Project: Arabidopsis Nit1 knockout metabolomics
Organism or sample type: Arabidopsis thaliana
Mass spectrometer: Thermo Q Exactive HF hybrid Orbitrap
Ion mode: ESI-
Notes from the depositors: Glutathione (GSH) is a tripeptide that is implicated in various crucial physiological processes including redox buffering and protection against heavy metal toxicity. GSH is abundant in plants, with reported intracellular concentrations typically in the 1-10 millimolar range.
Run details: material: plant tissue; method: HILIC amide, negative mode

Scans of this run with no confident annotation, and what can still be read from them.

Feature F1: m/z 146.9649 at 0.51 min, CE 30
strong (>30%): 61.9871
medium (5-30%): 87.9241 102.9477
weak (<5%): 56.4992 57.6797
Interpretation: Reads as inorganic or metal-containing ion. This scan alone may not settle the call. (p = 0.78)

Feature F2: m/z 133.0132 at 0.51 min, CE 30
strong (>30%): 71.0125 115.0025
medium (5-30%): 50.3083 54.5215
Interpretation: The ion is C4H5O5-. (p = 0.92) The spectrum may be mixed.
Peak assignments: 71.0125 C3H3O2- loss of CH2O3 | 115.0025 C4H3O4- loss of H2O

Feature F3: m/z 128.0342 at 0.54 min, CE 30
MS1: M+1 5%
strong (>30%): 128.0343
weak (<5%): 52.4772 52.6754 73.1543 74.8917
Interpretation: Ion formula probably C5H6NO3-. This scan alone may not settle the call.

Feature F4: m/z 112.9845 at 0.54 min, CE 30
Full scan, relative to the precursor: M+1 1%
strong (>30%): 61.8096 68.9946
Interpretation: Ion C2F3O2-, likely [M-H]- of C2HF3O2; structure open. This scan alone may not settle the call. (p = 0.91).
Peak assignments: 68.9946 CF3- loss of CO2
Chance of each structure for C2HF3O2 [M-H]-: Trifluoroacetic acid, O=C(O)C(F)(F)F: 0.27 | 2,2-difluoro-2-hydroxyacetyl fluoride, O=C(F)C(O)(F)F: 0.05 | other: 0.68

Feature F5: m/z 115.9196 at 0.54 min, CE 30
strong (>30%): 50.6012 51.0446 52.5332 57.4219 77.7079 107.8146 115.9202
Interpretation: Reads as inorganic or metal-containing ion. This scan alone may not settle the call. (p = 0.78)

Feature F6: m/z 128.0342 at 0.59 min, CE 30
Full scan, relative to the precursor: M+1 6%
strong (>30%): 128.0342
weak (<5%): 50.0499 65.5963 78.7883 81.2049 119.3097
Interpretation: Ion formula probably C5H6NO3-. This scan alone may not settle the call.

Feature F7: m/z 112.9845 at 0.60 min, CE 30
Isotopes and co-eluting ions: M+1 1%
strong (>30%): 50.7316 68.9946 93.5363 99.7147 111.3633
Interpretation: The ion is C2F3O2-. This scan alone may not settle the call. Much of the strong signal is not assigned to this ion.

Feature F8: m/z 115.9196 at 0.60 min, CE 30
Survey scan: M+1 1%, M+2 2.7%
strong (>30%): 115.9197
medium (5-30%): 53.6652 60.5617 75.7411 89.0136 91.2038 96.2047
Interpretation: Reads as inorganic or metal-containing ion. This scan alone may not settle the call. (p = 0.77)

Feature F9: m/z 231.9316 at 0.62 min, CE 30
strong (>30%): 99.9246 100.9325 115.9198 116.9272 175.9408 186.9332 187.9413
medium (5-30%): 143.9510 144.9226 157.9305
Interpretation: Reads as inorganic or metal-containing ion. (p = 0.80)

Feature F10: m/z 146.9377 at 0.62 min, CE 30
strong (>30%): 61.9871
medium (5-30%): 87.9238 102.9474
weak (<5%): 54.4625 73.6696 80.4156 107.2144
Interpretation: Reads as inorganic or metal-containing ion. This scan alone may not settle the call. (p = 0.78) The spectrum may be mixed.

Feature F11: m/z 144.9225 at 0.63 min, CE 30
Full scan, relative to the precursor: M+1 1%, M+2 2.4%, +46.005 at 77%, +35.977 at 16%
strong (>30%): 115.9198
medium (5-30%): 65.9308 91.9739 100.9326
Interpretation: Reads as inorganic or metal-containing ion. (p = 0.65)

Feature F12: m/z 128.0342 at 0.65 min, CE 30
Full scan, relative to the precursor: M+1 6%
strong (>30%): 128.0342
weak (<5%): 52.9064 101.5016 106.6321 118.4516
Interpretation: Ion formula probably C5H6NO3-. This scan alone may not settle the call.

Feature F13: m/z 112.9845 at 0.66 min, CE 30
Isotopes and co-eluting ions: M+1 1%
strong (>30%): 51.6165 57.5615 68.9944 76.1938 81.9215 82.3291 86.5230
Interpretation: The ion is C2F3O2-. This scan alone may not settle the call. Much of the strong signal is not assigned to this ion.

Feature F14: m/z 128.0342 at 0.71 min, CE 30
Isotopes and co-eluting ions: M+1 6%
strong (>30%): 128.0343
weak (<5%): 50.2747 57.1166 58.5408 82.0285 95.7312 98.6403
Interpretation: Ion formula probably C5H6NO3-. This scan alone may not settle the call.

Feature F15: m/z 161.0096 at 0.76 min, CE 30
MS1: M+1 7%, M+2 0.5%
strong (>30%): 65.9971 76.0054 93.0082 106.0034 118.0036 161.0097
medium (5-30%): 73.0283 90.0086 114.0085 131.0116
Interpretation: Neutral losses: HNCO to 118.0036. By mass alone: 73.0283 C3H5O2-. No formula scored well. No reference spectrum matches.

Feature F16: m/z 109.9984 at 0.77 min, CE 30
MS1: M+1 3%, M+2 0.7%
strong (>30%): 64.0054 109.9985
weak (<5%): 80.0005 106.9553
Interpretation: Ion formula probably C3N3O2-. This scan alone may not settle the call.

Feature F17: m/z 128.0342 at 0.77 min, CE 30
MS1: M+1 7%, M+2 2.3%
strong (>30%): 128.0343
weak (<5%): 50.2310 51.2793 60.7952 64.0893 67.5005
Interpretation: Ion formula probably C5H6NO3-. This scan alone may not settle the call.

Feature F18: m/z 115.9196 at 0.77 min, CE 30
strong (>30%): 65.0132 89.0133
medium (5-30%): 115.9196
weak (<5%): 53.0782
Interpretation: Reads as inorganic or metal-containing ion. This scan alone may not settle the call. (p = 0.74) The spectrum may be mixed.

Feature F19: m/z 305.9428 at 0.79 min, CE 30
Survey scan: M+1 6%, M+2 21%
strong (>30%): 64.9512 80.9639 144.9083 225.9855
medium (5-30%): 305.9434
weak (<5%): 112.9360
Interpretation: Reads as inorganic or metal-containing ion. (p = 0.80)

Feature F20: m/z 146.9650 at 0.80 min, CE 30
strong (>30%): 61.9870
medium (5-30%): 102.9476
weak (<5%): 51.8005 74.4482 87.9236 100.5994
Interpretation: Reads as inorganic or metal-containing ion. This scan alone may not settle the call. (p = 0.78)

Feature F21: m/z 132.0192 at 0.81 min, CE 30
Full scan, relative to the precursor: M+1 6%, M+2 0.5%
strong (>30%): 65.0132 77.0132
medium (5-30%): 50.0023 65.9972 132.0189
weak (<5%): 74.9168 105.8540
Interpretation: Ion C6H2N3O-, likely [M-H]- of C6H3N3O; structure open. (p = 0.83).
Peak assignments: 50.0023 C3N- loss of C3H2N2O | 65.0132 C3HN2- loss of C3HNO | 65.9972 C3NO- loss of C3H2N2 | 77.0132 C4HN2- loss of C2HNO | 132.0189 precursor
Chance of each structure for C6H3N3O [M-H]-: 2-oxopropane-1,1,3-tricarbonitrile, N#CCC(=O)C(C#N)C#N: 0.10 | 2-(iminomethylidene)-3-oxopentanedinitrile, N#CCC(=O)C(=C=N)C#N: 0.05 | imidazo[4,5-c]pyridin-4-one, O=C1N=CC=C2N=CN=C12: 0.05 | other: 0.80

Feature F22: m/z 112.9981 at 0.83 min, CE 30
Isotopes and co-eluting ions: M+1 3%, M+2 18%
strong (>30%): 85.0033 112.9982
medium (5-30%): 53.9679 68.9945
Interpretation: Ion formula probably C3HN2O3-. (p = 0.52).
Peak assignments: 85.0033 C2HN2O2- loss of CO | 112.9982 precursor

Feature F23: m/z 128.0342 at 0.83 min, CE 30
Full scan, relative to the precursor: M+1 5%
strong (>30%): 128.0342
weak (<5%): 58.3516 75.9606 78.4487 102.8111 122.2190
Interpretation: Ion formula probably C5H6NO3-. This scan alone may not settle the call.

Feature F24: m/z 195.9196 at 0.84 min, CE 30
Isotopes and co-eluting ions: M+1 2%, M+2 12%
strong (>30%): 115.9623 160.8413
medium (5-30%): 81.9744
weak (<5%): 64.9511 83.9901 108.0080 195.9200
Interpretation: Reads as inorganic or metal-containing ion. (p = 0.80)

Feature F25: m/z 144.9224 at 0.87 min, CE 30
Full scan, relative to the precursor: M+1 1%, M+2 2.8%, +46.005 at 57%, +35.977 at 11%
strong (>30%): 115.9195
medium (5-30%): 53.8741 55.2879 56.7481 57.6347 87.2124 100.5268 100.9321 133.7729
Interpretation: Reads as inorganic or metal-containing ion. (p = 0.80)

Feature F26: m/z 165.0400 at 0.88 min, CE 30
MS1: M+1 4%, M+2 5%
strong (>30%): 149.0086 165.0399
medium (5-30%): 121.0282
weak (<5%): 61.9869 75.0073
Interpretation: Ranked ion formulas (unconfirmed): C6H5N4O2- 0.28. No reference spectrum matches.

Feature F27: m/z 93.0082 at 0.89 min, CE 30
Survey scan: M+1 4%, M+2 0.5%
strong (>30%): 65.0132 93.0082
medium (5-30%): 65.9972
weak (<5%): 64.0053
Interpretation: Tentatively 2-(hydroxymethylidene)propanedinitrile, N#CC(C#N)=CO (C4H2N2O, [M-H]-). (p = 0.52).
Peak assignments: 65.0132 C3HN2- loss of CO | 65.9972 C3NO- loss of HCN | 93.0082 precursor
Chance of each structure for C4H2N2O [M-H]-: 2-(hydroxymethylidene)propanedinitrile, N#CC(C#N)=CO: 0.52 | other: 0.48

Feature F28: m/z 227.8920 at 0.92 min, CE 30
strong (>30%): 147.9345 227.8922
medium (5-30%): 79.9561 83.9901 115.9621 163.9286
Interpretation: Reads as inorganic or metal-containing ion. (p = 0.80)

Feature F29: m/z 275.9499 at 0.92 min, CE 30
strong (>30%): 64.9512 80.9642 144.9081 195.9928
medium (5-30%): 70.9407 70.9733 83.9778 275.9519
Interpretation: Reads as inorganic or metal-containing ion. (p = 0.80)

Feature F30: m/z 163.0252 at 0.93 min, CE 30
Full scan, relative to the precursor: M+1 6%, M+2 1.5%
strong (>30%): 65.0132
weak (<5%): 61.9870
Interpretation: The ion is C5H7O6-. Another ion of the same compound would help confirm this. Much of the strong signal is not assigned to this ion.

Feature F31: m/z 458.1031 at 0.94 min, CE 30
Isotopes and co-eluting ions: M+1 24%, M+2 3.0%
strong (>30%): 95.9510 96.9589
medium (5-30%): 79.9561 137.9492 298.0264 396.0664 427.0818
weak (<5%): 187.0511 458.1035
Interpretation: Ranked ion formulas (unconfirmed): C21H20N3O7S- 0.21; C19H25NO8PS- 0.10. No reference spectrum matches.

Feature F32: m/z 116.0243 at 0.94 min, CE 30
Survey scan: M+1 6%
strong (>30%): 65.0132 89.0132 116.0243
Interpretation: Ion C6H2N3-, likely [M-H]- of C6H3N3; structure open. This scan alone may not settle the call. (p = 0.74)

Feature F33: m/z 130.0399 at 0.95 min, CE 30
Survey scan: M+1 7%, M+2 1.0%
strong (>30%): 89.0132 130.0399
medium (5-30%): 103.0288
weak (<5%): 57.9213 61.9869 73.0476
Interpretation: Ion C7H4N3-, likely [M-H]- of C7H5N3; structure open. (p = 0.86)

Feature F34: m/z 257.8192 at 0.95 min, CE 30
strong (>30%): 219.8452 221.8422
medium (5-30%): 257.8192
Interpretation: Reads as inorganic or metal-containing ion. This scan alone may not settle the call. (p = 0.78)
